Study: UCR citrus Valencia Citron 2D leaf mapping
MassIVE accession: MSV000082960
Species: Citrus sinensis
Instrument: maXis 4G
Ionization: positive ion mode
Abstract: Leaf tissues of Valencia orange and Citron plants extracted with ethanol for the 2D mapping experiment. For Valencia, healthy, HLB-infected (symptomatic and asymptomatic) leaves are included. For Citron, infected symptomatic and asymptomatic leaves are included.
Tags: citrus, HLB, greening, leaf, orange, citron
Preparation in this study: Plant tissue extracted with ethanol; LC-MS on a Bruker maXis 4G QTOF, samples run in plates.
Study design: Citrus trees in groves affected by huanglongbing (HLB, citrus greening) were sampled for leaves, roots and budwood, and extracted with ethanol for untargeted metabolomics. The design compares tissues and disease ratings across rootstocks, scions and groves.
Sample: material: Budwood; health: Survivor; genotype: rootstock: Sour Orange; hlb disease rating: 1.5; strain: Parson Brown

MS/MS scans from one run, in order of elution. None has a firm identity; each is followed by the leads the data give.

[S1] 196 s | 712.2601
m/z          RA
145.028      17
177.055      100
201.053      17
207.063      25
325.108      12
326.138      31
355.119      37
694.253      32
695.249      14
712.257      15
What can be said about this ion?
C36H42NO14+; most likely C36H41NO14 as [M+H]+. No structure assigned. Likely class: Cinnamic acids and derivatives.
Fragment ions: 712.257 C36H42NO14+ (precursor); 694.253 C36H40NO13+; 355.119 C20H19O6+; 326.138 C19H20NO4+; 325.108 C19H17O5+; 207.063 C11H11O4+; 201.053 C12H9O3+; 177.055 C10H9O3+; 145.028 C9H5O2+

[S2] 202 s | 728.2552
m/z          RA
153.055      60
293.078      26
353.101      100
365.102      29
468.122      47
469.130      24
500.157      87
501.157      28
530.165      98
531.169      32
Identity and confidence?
Formula candidates: C36H42NO15+, score 0.18. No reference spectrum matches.

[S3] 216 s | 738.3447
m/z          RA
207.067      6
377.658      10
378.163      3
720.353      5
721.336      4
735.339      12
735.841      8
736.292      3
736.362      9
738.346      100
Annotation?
Formula: undetermined. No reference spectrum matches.

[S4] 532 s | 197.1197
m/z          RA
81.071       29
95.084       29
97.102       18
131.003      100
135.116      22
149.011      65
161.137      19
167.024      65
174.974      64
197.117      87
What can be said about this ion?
Small ions: 97.102 C7H13+, 81.071 C6H9+. Formula: undetermined. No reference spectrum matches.

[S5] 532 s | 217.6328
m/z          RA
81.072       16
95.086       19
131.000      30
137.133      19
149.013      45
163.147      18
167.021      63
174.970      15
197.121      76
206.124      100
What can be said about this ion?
Formula: undetermined. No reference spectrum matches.

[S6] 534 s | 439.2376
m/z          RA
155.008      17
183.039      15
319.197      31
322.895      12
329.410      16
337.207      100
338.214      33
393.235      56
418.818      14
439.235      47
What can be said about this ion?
Losses from the precursor: CH2O2 to 393.235. Formula candidates: C21H35N4O4S+, score 0.08. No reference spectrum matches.

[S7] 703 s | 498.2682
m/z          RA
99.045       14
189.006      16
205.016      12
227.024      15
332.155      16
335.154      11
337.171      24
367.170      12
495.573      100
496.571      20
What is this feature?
Small ions: 99.045 C5H7O2+. Formula: undetermined. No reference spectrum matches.

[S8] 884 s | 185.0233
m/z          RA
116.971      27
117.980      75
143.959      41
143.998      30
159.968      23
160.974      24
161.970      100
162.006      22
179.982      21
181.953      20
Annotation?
Reads as inorganic or metal-containing ion.
